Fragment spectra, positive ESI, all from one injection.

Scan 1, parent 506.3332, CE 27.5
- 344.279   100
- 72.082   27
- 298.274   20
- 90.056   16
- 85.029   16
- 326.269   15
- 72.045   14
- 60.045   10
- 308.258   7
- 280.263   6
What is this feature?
Low-mass fragments fit 90.056 C3H8NO2+, 85.029 C4H5O2+. Tentative formulas, best first: C25H48NO9+ 0.15. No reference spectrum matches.

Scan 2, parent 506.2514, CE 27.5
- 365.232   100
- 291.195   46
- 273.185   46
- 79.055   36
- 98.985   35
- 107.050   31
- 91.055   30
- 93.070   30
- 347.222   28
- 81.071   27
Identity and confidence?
Mass differences fit C2H8NO4P to 365.232. Low-mass fragments fit 107.050 C7H7O+, 93.070 C7H9+, 91.055 C7H7+, 81.071 C6H9+, 79.055 C6H7+. Possible markers: 91.055 (benzyl or tropylium). Tentative formulas, best first: C28H37NNaO6+ 0.19. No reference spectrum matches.

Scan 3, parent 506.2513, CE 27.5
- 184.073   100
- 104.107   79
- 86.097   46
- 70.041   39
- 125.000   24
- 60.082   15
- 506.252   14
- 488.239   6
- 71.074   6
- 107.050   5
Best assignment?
Tentative formulas, best first: C23H41NO9P+ 0.77; C28H37NNaO6+ 0.18. The first would be C23H40NO9P as [M+H]+. Under C23H41NO9P+: main product ions: 184.073 C5H15NO4P+, 125.000 C2H6O4P+, 107.050 C7H7O+, 104.107 C5H14NO+, 86.097 C5H12N+, 60.082 C3H10N+. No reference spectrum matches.

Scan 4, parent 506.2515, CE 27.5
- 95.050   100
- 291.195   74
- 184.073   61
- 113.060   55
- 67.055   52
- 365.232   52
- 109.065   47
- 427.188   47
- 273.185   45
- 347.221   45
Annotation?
Low-mass fragments fit 113.060 C6H9O2+, 109.065 C7H9O+, 95.050 C6H7O+. No confident formula. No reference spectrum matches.

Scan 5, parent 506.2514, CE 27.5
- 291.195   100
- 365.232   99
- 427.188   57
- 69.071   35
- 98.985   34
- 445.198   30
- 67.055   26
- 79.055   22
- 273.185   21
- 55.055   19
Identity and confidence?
No confident formula. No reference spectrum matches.

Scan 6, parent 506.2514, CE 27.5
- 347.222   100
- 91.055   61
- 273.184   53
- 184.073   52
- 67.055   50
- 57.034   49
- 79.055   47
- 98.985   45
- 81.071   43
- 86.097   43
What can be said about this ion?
Low-mass fragments fit 91.055 C7H7+, 86.097 C5H12N+, 81.071 C6H9+, 79.055 C6H7+. Possible markers: 91.055 (benzyl or tropylium). Tentative formulas, best first: C28H37NNaO6+ 0.20. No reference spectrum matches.

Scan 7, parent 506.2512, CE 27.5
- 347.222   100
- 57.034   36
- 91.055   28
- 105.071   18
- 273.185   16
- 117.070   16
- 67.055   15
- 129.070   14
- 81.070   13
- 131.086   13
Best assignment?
Low-mass fragments fit 131.086 C10H11+, 129.070 C10H9+, 117.070 C9H9+, 105.071 C8H9+, 91.055 C7H7+, 81.070 C6H9+. Possible markers: 91.055 (benzyl or tropylium). No confident formula. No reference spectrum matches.

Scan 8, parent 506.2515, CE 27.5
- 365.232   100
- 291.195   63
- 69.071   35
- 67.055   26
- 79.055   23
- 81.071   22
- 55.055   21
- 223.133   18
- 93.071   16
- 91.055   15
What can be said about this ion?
Low-mass fragments fit 93.071 C7H9+, 91.055 C7H7+, 81.071 C6H9+. Possible markers: 91.055 (benzyl or tropylium). No confident formula. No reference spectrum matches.

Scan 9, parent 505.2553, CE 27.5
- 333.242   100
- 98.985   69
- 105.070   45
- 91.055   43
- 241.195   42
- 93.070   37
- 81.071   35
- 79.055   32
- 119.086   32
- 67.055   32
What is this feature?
The ion is C24H42O9P+. (p = 0.99).
Peaks: 241.195 C18H25+; 119.086 C9H11+; 105.070 C8H9+; 98.985 H4O4P+; 93.070 C7H9+; 91.055 C7H7+; 81.071 C6H9+; 79.055 C6H7+; 67.055 C5H7+

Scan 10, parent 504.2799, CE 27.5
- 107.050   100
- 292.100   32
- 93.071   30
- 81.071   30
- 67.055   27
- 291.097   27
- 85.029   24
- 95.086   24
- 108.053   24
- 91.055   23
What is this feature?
Tentative composition C24H42NO10+. The call may need more than this one scan. (p = 0.66).
Peaks: 107.050 C7H7O+; 95.086 C7H11+; 93.071 C7H9+; 91.055 C7H7+; 85.029 C4H5O2+; 81.071 C6H9+; 67.055 C5H7+

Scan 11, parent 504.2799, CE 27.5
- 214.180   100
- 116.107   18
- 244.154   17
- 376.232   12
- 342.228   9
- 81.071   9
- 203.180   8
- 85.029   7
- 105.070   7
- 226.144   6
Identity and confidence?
Tentative composition C24H42NO10+. (p = 0.77).
Peaks: 342.228 C18H32NO5+; 244.154 C12H22NO4+; 226.144 C12H20NO3+; 214.180 C12H24NO2+; 203.180 C15H23+; 116.107 C6H14NO+; 105.070 C8H9+; 85.029 C4H5O2+; 81.071 C6H9+

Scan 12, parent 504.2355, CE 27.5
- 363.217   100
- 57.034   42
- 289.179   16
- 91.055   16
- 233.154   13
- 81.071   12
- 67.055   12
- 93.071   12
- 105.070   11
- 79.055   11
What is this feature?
Mass differences fit C2H8NO4P to 363.217. Low-mass fragments fit 105.070 C8H9+, 93.071 C7H9+, 91.055 C7H7+, 81.071 C6H9+, 79.055 C6H7+. Possible markers: 91.055 (benzyl or tropylium). No confident formula. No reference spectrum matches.

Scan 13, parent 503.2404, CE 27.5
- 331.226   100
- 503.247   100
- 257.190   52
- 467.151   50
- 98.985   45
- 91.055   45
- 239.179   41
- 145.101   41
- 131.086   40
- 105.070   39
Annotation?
Low-mass fragments fit 145.101 C11H13+, 131.086 C10H11+, 105.070 C8H9+, 91.055 C7H7+. Possible markers: 91.055 (benzyl or tropylium). No confident formula. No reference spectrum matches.

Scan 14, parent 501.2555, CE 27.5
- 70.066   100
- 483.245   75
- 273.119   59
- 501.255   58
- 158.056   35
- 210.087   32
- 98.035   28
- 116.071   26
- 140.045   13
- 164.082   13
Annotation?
Low-mass fragments fit 164.082 C8H10N3O+, 140.045 C5H6N3O2+, 116.071 C5H10NO2+, 98.035 C3H4N3O+, 70.066 C4H8N+. Possible markers: 70.066 (proline immonium). No confident formula. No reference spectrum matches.

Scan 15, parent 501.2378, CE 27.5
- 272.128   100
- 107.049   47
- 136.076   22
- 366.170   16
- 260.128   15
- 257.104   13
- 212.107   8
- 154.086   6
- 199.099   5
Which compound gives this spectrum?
Tentative composition C30H33N2O5+.

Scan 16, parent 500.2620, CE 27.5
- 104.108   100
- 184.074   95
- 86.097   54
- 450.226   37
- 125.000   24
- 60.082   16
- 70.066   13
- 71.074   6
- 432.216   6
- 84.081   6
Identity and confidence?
A weak lead: LPC 13:1;O3, C21H42NO10P, [M+H]+. (p = 0.54).
Peaks: 450.226 C20H37NO8P+ (loss of CH6O2); 432.216 C20H35NO7P+ (loss of CH8O3); 184.074 C5H15NO4P+; 125.000 C2H6O4P+; 104.108 C5H14NO+; 86.097 C5H12N+; 84.081 C5H10N+; 70.066 C4H8N+; 60.082 C3H10N+

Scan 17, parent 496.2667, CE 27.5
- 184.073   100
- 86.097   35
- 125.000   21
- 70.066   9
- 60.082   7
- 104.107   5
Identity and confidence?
Tentative formulas, best first: C22H43NO9P+ 0.73; C27H39NNaO6+ 0.26. The first would be C22H42NO9P as [M+H]+. Under C22H43NO9P+: main product ions: 184.073 C5H15NO4P+, 125.000 C2H6O4P+, 104.107 C5H14NO+, 86.097 C5H12N+, 70.066 C4H8N+, 60.082 C3H10N+. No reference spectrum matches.

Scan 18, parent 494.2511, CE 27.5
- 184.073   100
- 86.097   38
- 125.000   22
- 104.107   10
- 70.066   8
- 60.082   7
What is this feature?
Tentative formulas, best first: C22H41NO9P+ 0.75; C27H37NNaO6+ 0.24. The first would be C22H40NO9P as [M+H]+. Under C22H41NO9P+: fragment formulas: 184.073 C5H15NO4P+, 125.000 C2H6O4P+, 104.107 C5H14NO+, 86.097 C5H12N+, 70.066 C4H8N+, 60.082 C3H10N+. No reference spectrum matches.

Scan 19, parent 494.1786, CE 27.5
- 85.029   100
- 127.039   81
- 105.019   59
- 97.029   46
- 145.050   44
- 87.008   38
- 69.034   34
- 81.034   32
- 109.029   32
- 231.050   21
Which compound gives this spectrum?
Low-mass fragments fit 127.039 C6H7O3+, 109.029 C6H5O2+, 105.019 C3H5O4+, 97.029 C5H5O2+, 87.008 C3H3O3+, 85.029 C4H5O2+, 81.034 C5H5O+. No confident formula. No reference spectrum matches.

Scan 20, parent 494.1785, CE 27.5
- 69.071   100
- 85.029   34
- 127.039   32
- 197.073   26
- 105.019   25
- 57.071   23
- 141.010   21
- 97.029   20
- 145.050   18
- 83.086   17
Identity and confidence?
Low-mass fragments fit 127.039 C6H7O3+, 105.019 C3H5O4+, 97.029 C5H5O2+, 85.029 C4H5O2+, 83.086 C6H11+. No confident formula. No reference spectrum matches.

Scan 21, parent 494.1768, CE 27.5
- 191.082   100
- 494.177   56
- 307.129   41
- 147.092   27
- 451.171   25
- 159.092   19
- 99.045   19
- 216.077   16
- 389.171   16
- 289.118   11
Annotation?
Reads as calcium adduct ion (CaC16H35N2O11Na+). (p = 0.55).

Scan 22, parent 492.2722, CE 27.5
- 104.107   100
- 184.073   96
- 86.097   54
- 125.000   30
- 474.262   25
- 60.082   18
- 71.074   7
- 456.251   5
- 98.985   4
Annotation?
Tentative formulas, best first: C23H43NO8P+ 0.83; C28H39NNaO5+ 0.12. The first would be C23H42NO8P as [M+H]+. Under C23H43NO8P+: fragment formulas: 474.262 C23H41NO7P+, 456.251 C23H39NO6P+, 184.073 C5H15NO4P+, 125.000 C2H6O4P+, 104.107 C5H14NO+, 98.985 H4O4P+, 86.097 C5H12N+, 60.082 C3H10N+. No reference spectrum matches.

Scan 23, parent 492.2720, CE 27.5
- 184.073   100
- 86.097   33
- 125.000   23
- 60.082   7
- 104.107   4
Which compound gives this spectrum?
Tentative formulas, best first: C23H43NO8P+ 0.83; C28H39NNaO5+ 0.11. The first would be C23H42NO8P as [M+H]+. Under C23H43NO8P+: peaks explained: 184.073 C5H15NO4P+, 125.000 C2H6O4P+, 104.107 C5H14NO+, 86.097 C5H12N+, 60.082 C3H10N+. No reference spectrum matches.

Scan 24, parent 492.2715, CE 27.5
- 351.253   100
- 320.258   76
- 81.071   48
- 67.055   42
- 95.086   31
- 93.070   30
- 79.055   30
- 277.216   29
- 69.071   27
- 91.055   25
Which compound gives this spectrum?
A weak lead: LPE 18:3;O, C23H42NO8P, [M+H]+. (p = 0.74).
Peaks: 351.253 C21H35O4+; 95.086 C7H11+; 93.070 C7H9+; 91.055 C7H7+; 81.071 C6H9+; 79.055 C6H7+; 69.071 C5H9+; 67.055 C5H7+

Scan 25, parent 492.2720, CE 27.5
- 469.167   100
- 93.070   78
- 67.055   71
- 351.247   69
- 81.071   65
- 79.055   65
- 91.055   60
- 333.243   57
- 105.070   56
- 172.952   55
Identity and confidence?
Tentative composition C23H43NO8P+. (p = 0.78).
Peaks: 333.243 C21H33O3+; 172.952 C4NO5P+•; 105.070 C8H9+; 93.070 C7H9+; 91.055 C7H7+; 81.071 C6H9+; 79.055 C6H7+; 67.055 C5H7+

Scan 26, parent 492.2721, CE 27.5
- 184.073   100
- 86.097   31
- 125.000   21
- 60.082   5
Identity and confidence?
Tentative formulas, best first: C23H43NO8P+ 0.83; C28H39NNaO5+ 0.12. The first would be C23H42NO8P as [M+H]+. Under C23H43NO8P+: assigned ions: 184.073 C5H15NO4P+, 125.000 C2H6O4P+, 86.097 C5H12N+, 60.082 C3H10N+. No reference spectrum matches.

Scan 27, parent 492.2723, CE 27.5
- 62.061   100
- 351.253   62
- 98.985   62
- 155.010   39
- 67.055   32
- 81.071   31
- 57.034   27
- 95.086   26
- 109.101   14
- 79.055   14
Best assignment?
Probably PE 18:2, C23H42NO8P, as [M+H]+. (p = 0.77).
Peaks: 351.253 C21H35O4+; 155.010 C3H8O5P+; 109.101 C8H13+; 98.985 H4O4P+; 95.086 C7H11+; 81.071 C6H9+; 79.055 C6H7+; 67.055 C5H7+; 62.061 C2H8NO+; 57.034 C3H5O+

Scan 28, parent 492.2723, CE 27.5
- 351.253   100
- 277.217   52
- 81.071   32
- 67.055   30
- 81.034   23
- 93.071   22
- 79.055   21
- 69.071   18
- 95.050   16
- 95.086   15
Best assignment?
Tentative composition C23H43NO8P+. Likely class: Glycerophospholipids. (p = 0.78).
Peaks: 351.253 C21H35O4+; 277.217 C18H29O2+; 95.086 C7H11+; 95.050 C6H7O+; 93.071 C7H9+; 81.071 C6H9+; 81.034 C5H5O+; 79.055 C6H7+; 69.071 C5H9+; 67.055 C5H7+

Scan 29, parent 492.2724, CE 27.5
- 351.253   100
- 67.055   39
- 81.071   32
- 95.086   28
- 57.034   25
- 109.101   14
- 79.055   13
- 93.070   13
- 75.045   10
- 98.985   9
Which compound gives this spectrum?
Tentative composition C23H43NO8P+. Likely class: Glycerophospholipids. (p = 0.79).
Peaks: 351.253 C21H35O4+; 109.101 C8H13+; 98.985 H4O4P+; 95.086 C7H11+; 93.070 C7H9+; 81.071 C6H9+; 79.055 C6H7+; 75.045 C3H7O2+; 67.055 C5H7+; 57.034 C3H5O+

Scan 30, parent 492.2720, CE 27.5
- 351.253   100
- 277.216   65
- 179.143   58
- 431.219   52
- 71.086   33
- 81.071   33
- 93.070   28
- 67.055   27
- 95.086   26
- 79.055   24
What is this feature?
A weak lead: LPE 18:3;O, C23H42NO8P, [M+H]+. (p = 0.59).
Peaks: 351.253 C21H35O4+; 277.216 C18H29O2+; 179.143 C12H19O+; 95.086 C7H11+; 93.070 C7H9+; 81.071 C6H9+; 79.055 C6H7+; 71.086 C5H11+; 67.055 C5H7+

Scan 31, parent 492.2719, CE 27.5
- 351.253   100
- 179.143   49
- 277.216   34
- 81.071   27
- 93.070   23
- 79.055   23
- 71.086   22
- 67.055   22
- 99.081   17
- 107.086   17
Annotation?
Tentative composition C23H43NO8P+. Likely class: Glycerophospholipids. (p = 0.78).
Peaks: 277.216 C18H29O2+; 179.143 C12H19O+; 107.086 C8H11+; 99.081 C6H11O+; 93.070 C7H9+; 81.071 C6H9+; 79.055 C6H7+; 71.086 C5H11+; 67.055 C5H7+

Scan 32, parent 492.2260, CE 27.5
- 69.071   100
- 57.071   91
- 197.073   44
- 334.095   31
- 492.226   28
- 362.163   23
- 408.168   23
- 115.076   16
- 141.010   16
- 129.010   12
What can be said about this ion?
Low-mass fragments fit 115.076 C6H11O2+. No confident formula. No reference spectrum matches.

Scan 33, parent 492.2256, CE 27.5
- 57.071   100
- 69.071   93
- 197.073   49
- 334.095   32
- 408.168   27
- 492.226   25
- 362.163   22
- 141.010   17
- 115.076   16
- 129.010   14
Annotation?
Low-mass fragments fit 115.076 C6H11O2+. No confident formula. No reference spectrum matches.

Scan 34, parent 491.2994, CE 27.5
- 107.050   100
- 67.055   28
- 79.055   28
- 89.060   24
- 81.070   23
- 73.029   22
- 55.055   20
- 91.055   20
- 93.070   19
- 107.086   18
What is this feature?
Low-mass fragments fit 107.086 C8H11+, 107.050 C7H7O+, 93.070 C7H9+, 91.055 C7H7+, 89.060 C4H9O2+, 81.070 C6H9+, 79.055 C6H7+, 73.029 C3H5O2+. Possible markers: 91.055 (benzyl or tropylium), 89.060 (polyethylene glycol unit). No confident formula. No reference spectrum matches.

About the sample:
Study organism: Cucurbita moschata
Instrument: Q Exactive
Title: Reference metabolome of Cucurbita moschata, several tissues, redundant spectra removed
